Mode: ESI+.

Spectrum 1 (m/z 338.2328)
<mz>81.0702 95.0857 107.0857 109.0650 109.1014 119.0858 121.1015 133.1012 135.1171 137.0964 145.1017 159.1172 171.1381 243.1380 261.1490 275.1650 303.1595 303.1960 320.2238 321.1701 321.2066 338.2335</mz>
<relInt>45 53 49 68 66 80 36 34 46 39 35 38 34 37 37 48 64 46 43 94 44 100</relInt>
<assignment>"C6H9+" "C7H11+" "C8H11+" "C7H9O+" "C8H13+" "C9H11+" "" "" "C10H15+" "C9H13O+" "" "C12H15+ (C7H17NO4 lost)" "C10H19O2+ (C9H13NO2 lost)" "C16H19O2+ (C3H13NO2 lost)" "C16H21O3+ (C3H11NO lost)" "C17H23O3+ (C2H9NO lost)" "" "C19H27O3+ (H2O + NH3 lost)" "" "" "C19H29O4+ (NH3 lost)" "precursor"</assignment>
Annotation: The ion is C19H32NO4+. RT 8.4 min.

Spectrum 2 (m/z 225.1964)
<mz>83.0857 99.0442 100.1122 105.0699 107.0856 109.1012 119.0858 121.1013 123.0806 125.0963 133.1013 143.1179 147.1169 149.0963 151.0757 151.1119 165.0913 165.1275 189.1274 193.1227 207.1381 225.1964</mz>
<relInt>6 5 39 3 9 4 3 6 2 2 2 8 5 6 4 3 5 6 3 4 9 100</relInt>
<assignment>"C6H11+ (C7H14N2O lost)" "" "C6H14N+ (C7H11NO lost)" "C8H9+ (C5H16N2O lost)" "C8H11+ (C5H14N2O lost)" "C8H13+ (C5H12N2O lost)" "C9H11+ (C4H14N2O lost)" "" "C8H11O+ (C5H14N2 lost)" "C8H13O+ (C5H12N2 lost)" "" "C7H15N2O+ (C6H10 lost)" "C11H15+ (C2H10N2O lost)" "" "" "C10H15O+ (C3H10N2 lost)" "" "C11H17O+ (C2H8N2 lost)" "" "" "" "precursor"</assignment>
Annotation: [M+H]+ of C13H24N2O, probably Dicyclohexylurea, O=C(NC1CCCCC1)NC1CCCCC1. RT 8.5 min.
Ranked candidates for C13H24N2O [M+H]+: 70% Dicyclohexylurea, O=C(NC1CCCCC1)NC1CCCCC1; 30% none of these

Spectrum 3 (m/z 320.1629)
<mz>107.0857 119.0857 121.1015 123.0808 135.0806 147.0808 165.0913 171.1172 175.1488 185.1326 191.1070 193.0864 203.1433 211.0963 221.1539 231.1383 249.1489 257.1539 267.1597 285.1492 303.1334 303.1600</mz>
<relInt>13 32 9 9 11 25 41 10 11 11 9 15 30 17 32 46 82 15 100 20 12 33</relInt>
<assignment>"C8H11+" "C9H11+" "" "C8H11O+ (C7H16ClNO3 lost)" "" "C10H11O+ (C5H16ClNO3 lost)" "C10H13O2+ (C5H14ClNO2 lost)" "C13H15+ (C2H12ClNO4 lost)" "C13H19+ (C2H8ClNO4 lost)" "C14H17+ (CH10ClNO4 lost)" "C12H15O2+ (C3H12ClNO2 lost)" "" "C14H19O+ (CH8ClNO3 lost)" "" "C14H21O2+ (CH6ClNO2 lost)" "" "" "" "" "C15H24ClNO2+•" "" ""</assignment>
Annotation: Best ion formula, uncertain: C15H27ClNO4+. RT 8.5 min.

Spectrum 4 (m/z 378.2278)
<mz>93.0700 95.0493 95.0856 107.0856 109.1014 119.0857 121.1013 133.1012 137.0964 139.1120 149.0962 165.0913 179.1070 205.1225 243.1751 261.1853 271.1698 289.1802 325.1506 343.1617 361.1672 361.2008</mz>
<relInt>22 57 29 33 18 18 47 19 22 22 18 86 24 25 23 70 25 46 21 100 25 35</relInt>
<assignment>"C7H9+" "C6H7O+" "C7H11+" "C8H11+" "C8H13+" "C9H11+" "" "" "C9H13O+" "C9H15O+" "C10H13O+" "C10H13O2+" "C11H15O2+ (C10H17NO3 lost)" "C13H17O2+ (C8H15NO3 lost)" "C17H23O+ (C4H9NO4 lost)" "C17H25O2+ (C4H7NO3 lost)" "C18H23O2+ (C3H9NO3 lost)" "C18H25O3+ (C3H7NO2 lost)" "" "" "" "C21H29O5+ (NH3 lost)"</assignment>
Annotation: Likely formula C21H28O5 ([M+NH4]+, ion C21H32NO5+). RT 8.6 min.

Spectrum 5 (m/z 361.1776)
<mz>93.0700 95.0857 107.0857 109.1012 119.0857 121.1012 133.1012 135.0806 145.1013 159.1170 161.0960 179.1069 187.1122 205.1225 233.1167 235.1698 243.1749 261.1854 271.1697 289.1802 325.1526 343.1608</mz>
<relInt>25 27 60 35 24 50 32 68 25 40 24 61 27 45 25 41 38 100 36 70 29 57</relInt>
<assignment>"C7H9+" "C7H11+" "C8H11+" "C8H13+" "C9H11+" "" "" "" "" "C12H15+" "C11H13O+" "C11H15O2+ (C7H15ClO3 lost)" "C13H15O+ (C5H15ClO4 lost)" "" "" "C15H23O2+ (C3H7ClO3 lost)" "C17H23O+ (CH7ClO4 lost)" "C17H25O2+ (CH5ClO3 lost)" "C18H23O2+ (H7ClO3 lost)" "C18H25O3+ (H5ClO2 lost)" "" ""</assignment>
Annotation: Best ion formula, uncertain: C18H30ClO5+. Another ion of the same compound would help confirm this. RT 8.6 min.

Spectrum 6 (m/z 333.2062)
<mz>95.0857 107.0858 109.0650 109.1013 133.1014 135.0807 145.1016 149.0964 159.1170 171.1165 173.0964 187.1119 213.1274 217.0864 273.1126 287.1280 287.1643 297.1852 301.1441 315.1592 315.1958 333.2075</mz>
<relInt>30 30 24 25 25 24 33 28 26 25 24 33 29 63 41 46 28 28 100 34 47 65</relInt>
<assignment>"C7H11+" "C8H11+" "C7H9O+" "C8H13+" "" "" "" "C10H13O+ (C10H16O3 lost)" "C12H15+ (C8H14O4 lost)" "C13H15+ (C7H14O4 lost)" "C12H13O+ (C8H16O3 lost)" "C13H15O+ (C7H14O3 lost)" "C15H17O+ (C5H12O3 lost)" "C13H13O3+ (C7H16O lost)" "" "" "C18H23O3+ (C2H6O lost)" "C20H25O2+ (2 H2O lost)" "" "" "C20H27O3+ (H2O lost)" "precursor"</assignment>
Annotation: Likely formula C20H28O4 ([M+H]+, ion C20H29O4+). RT 8.6 min.

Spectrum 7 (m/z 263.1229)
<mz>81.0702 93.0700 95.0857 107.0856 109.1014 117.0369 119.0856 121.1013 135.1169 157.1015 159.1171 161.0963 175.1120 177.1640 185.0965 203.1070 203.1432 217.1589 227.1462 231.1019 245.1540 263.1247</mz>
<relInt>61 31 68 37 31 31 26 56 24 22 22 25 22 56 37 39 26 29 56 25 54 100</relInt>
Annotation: Neutral losses: HCl to 227.1462. By mass alone: 159.1171 C12H15+, 157.1015 C12H13+, 135.1169 C10H15+, 119.0856 C9H11+, 109.1014 C8H13+, 107.0856 C8H11+, 95.0857 C7H11+, 93.0700 C7H9+, 81.0702 C6H9+. No confident formula. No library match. RT 8.7 min.

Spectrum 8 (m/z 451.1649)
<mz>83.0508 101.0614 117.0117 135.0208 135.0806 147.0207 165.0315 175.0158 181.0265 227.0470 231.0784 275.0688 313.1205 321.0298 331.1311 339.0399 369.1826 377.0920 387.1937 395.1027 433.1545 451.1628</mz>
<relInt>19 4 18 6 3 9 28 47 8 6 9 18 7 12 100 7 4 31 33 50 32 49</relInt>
<assignment>"" "" "" "C4H8O3P+" "" "C5H8O3P+" "C5H10O4P+" "C6H8O4P+" "C5H10O5P+" "C10H12O4P+" "C10H16O4P+" "" "C15H22O5P+ (C4H11O3P lost)" "C11H15O7P2+ (C8H18O lost)" "" "C11H17O8P2+ (C8H16 lost)" "" "C15H23O7P2+ (C4H10O lost)" "" "C15H25O8P2+ (C4H8 lost)" "C19H31O7P2+ (H2O lost)" "precursor"</assignment>
Annotation: Best ion formula, uncertain: C19H33O8P2+. RT 8.8 min.

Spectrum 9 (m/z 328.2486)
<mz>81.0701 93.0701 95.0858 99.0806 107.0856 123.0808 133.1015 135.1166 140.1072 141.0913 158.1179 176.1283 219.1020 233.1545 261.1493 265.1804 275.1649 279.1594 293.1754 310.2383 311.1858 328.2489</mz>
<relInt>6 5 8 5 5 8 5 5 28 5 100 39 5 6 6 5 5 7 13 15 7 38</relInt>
<assignment>"C6H9+" "C7H9+" "C7H11+" "C6H11O+" "C8H11+" "C8H11O+" "" "C10H15+ (C8H19NO4 lost)" "C8H14NO+ (C10H20O3 lost)" "C8H13O2+ (C10H21NO2 lost)" "C8H16NO2+ (C10H18O2 lost)" "C8H18NO3+ (C10H16O lost)" "" "C15H21O2+ (C3H13NO2 lost)" "" "C16H25O3+ (C2H9NO lost)" "" "" "" "C18H32NO3+ (H2O lost)" "" "precursor"</assignment>
Annotation: Likely CC(C)CC1NC(=O)CCCCCCCC(C)OC(=O)CC1O or a close isomer (C18H33NO4, [M+H]+). RT 8.8 min.

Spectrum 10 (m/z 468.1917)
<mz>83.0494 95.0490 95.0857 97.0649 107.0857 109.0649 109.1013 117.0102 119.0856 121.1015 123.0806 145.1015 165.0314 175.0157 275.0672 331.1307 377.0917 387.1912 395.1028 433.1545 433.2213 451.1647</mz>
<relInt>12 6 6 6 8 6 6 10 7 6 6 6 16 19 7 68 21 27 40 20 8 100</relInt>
<assignment>"C5H7O+" "C6H7O+" "C7H11+" "C6H9O+" "C8H11+" "C7H9O+" "C8H13+" "" "C9H11+" "" "C8H11O+" "" "C5H10O4P+" "C6H8O4P+" "" "" "" "" "C15H25O8P2+ (C4H11N lost)" "C19H31O7P2+ (H2O + NH3 lost)" "" "C19H33O8P2+ (NH3 lost)"</assignment>
Annotation: Best ion formula, uncertain: C19H36NO8P2+. RT 8.8 min.

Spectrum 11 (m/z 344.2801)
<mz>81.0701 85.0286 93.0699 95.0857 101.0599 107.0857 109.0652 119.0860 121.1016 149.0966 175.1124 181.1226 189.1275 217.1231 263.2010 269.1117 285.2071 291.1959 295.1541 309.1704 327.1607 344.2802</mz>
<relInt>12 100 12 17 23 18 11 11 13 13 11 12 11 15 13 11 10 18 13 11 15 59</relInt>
<assignment>"C6H9+" "C4H5O2+" "C7H9+" "C7H11+" "C5H9O2+" "C8H11+" "C7H9O+" "C9H11+" "" "C10H13O+ (C9H25NO3 lost)" "C12H15O+ (C7H23NO3 lost)" "C11H17O2+ (C8H21NO2 lost)" "C13H17O+ (C6H21NO3 lost)" "" "C17H27O2+ (C2H11NO2 lost)" "" "C16H29O4+ (C3H9N lost)" "" "" "" "" "precursor"</assignment>
Annotation: Best ion formula, uncertain: C19H38NO4+. RT 8.8 min.

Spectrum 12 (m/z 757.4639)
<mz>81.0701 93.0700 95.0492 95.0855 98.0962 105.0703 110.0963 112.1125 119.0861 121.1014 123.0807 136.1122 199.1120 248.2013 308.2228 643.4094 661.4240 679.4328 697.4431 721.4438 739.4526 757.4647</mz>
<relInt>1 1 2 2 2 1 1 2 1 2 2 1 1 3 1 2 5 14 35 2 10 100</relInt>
<assignment>"" "" "C6H7O+" "C7H11+" "C6H12N+" "" "" "C7H14N+" "" "" "C8H11O+" "" "" "C16H26NO+" "" "" "C40H57N2O6+ (C2H8O4 lost)" "C40H59N2O7+ (C2H6O3 lost)" "C40H61N2O8+ (C2H4O2 lost)" "C42H61N2O8+ (2 H2O lost)" "C42H63N2O9+ (H2O lost)" "precursor"</assignment>
Annotation: Likely formula C42H64N2O10 ([M+H]+, ion C42H65N2O10+). RT 8.9 min.

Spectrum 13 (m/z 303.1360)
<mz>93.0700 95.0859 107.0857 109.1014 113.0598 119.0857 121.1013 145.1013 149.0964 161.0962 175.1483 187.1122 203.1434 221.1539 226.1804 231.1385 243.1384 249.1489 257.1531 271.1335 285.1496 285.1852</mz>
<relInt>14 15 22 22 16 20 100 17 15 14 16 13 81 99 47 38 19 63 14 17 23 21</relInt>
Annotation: By mass alone: 149.0964 C10H13O+, 119.0857 C9H11+, 113.0598 C6H9O2+, 109.1014 C8H13+, 107.0857 C8H11+, 95.0859 C7H11+, 93.0700 C7H9+. No confident formula. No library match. RT 8.9 min.

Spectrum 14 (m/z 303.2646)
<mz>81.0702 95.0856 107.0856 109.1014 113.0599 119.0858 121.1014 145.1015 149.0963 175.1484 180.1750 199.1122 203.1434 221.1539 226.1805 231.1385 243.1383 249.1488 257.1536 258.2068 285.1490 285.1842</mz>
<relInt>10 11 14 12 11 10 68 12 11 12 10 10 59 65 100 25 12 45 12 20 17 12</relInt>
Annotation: Neutral losses: C2H7N to 258.2068. By mass alone: 109.1014 C8H13+, 95.0856 C7H11+, 81.0702 C6H9+. No confident formula. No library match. RT 9.0 min.

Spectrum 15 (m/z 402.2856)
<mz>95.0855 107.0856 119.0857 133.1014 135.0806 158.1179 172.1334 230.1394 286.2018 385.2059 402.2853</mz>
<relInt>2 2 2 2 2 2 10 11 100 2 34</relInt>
<assignment>"" "" "" "" "" "" "C9H18NO2+" "C11H20NO4+ (C10H20O2 lost)" "C15H28NO4+ (C6H12O2 lost)" "" "precursor"</assignment>
Annotation: Tentatively butyl 3-[bis(3-butoxy-3-oxopropyl)amino]propanoate, CCCCOC(=O)CCN(CCC(=O)OCCCC)CCC(=O)OCCCC (C21H39NO6, [M+H]+). RT 9.1 min.
Ranked candidates for C21H39NO6 [M+H]+: 51% butyl 3-[bis(3-butoxy-3-oxopropyl)amino]propanoate, CCCCOC(=O)CCN(CCC(=O)OCCCC)CCC(=O)OCCCC; 9% CC(C)COC(=O)CCN(CCC(=O)OCC(C)C)CCC(=O)OCC(C)C; 40% none of these

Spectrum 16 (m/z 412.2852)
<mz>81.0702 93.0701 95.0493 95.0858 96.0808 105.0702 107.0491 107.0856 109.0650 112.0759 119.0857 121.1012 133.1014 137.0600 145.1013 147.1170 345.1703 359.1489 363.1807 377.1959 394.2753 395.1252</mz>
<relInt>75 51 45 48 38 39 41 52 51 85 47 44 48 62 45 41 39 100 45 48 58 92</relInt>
<assignment>"C6H9+" "C7H9+" "C6H7O+" "C7H11+" "C6H10N+" "C8H9+" "C7H7O+" "C8H11+" "C7H9O+" "C6H10NO+" "C9H11+" "" "" "C8H9O2+" "" "C11H15+" "" "" "" "" "C26H36NO2+ (H2O lost)" ""</assignment>
Annotation: The ion is C26H38NO3+. RT 9.1 min.

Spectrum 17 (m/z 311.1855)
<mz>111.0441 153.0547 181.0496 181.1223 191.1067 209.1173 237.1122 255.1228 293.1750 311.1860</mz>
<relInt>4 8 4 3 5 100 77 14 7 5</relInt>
<assignment>"" "C8H9O3+ (C9H18O2 lost)" "C9H9O4+ (C8H18O lost)" "" "C12H15O2+ (C5H12O3 lost)" "C12H17O3+ (C5H10O2 lost)" "C13H17O4+ (C4H10O lost)" "C13H19O5+ (C4H8 lost)" "C17H25O4+ (H2O lost)" "precursor"</assignment>
Annotation: Likely formula C17H26O5 ([M+H]+, ion C17H27O5+). RT 9.1 min.

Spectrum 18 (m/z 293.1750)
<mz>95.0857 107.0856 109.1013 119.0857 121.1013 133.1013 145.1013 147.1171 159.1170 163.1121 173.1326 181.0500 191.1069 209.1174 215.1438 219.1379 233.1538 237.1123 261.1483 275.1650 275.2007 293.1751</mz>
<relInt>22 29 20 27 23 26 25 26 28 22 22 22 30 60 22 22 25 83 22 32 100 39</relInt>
<assignment>"C7H11+ (C10H14O4 lost)" "C8H11+ (C9H14O4 lost)" "C8H13+ (C9H12O4 lost)" "C9H11+ (C8H14O4 lost)" "" "" "" "C11H15+ (C6H10O4 lost)" "C12H15+ (C5H10O4 lost)" "C11H15O+ (C6H10O3 lost)" "C13H17+ (C4H8O4 lost)" "C9H9O4+ (C8H16 lost)" "C12H15O2+ (C5H10O2 lost)" "C12H17O3+ (C5H8O lost)" "C15H19O+ (C2H6O3 lost)" "C14H19O2+ (C3H6O2 lost)" "C15H21O2+ (C2H4O2 lost)" "C13H17O4+ (C4H8 lost)" "C16H21O3+ (CH4O lost)" "C17H23O3+ (H2O lost)" "" "precursor"</assignment>
Annotation: The ion is C17H25O4+. RT 9.1 min.

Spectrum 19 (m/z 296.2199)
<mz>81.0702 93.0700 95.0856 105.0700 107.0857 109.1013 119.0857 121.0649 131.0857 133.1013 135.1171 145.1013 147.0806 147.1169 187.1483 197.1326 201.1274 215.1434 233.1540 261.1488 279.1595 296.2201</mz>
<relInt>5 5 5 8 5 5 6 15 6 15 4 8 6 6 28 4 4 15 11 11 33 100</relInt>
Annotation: By mass alone: 95.0856 C7H11+, 93.0700 C7H9+, 81.0702 C6H9+. No confident formula. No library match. RT 9.2 min.

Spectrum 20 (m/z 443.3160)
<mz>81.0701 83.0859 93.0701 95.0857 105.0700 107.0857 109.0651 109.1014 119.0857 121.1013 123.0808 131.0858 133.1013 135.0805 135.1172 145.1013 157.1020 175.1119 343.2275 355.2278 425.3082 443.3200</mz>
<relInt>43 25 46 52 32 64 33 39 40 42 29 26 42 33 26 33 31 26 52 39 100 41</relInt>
<assignment>"C6H9+" "C6H11+" "C7H9+" "C7H11+" "C8H9+" "C8H11+" "C7H9O+" "C8H13+" "C9H11+" "" "C8H11O+" "C10H11+" "" "" "C10H15+" "" "C12H13+" "C12H15O+" "C22H31O3+ (C6H12O lost)" "C23H31O3+ (C5H12O lost)" "" "precursor"</assignment>
Annotation: The ion is C28H43O4+. RT 9.2 min.

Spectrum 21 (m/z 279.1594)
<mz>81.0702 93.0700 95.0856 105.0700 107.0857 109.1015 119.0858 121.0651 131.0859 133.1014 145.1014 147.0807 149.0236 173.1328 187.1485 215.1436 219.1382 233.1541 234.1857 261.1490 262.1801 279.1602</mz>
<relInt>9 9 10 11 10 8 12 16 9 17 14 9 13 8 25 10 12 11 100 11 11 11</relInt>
<assignment>"C6H9+ (C10H14O4 lost)" "C7H9+ (C9H14O4 lost)" "C7H11+ (C9H12O4 lost)" "C8H9+ (C8H14O4 lost)" "C8H11+ (C8H12O4 lost)" "C8H13+ (C8H10O4 lost)" "C9H11+ (C7H12O4 lost)" "C8H9O+ (C8H14O3 lost)" "C10H11+ (C6H12O4 lost)" "" "" "C10H11O+ (C6H12O3 lost)" "C8H5O3+ (C8H18O lost)" "C13H17+ (C3H6O4 lost)" "C14H19+ (C2H4O4 lost)" "C15H19O+ (CH2O2 + H2O lost)" "C14H19O2+ (C2H4O2 lost)" "C15H21O2+ (CH2O2 lost)" "" "C16H21O3+ (H2O lost)" "" "precursor"</assignment>
Annotation: Likely formula C16H22O4 ([M+H]+, ion C16H23O4+). RT 9.2 min.

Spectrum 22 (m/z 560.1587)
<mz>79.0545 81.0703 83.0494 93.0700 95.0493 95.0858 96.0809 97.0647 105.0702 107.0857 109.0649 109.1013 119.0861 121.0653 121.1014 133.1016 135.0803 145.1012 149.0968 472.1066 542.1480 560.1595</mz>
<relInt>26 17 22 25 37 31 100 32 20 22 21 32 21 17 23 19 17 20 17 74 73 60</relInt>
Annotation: Neutral losses: H2O to 542.1480. Candidate ion formulas, none certain: C27H30NO10S+ (100% of fragment height). Assuming C27H30NO10S+: assigned ions: 542.1480 C27H28NO9S+, 472.1066 C23H22NO8S+, 149.0968 C10H13O+, 121.0653 C8H9O+, 119.0861 C9H11+, 109.1013 C8H13+, 109.0649 C7H9O+, 107.0857 C8H11+, 105.0702 C8H9+, 97.0647 C6H9O+, 96.0809 C6H10N+, 95.0858 C7H11+, 95.0493 C6H7O+, 93.0700 C7H9+, 83.0494 C5H7O+, 81.0703 C6H9+, 79.0545 C6H7+. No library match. RT 9.3 min.

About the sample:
Source given for the study: Ocean Environmental Samples
Instrument: Q Exactive
Run details: method: Q Exactive
Dataset: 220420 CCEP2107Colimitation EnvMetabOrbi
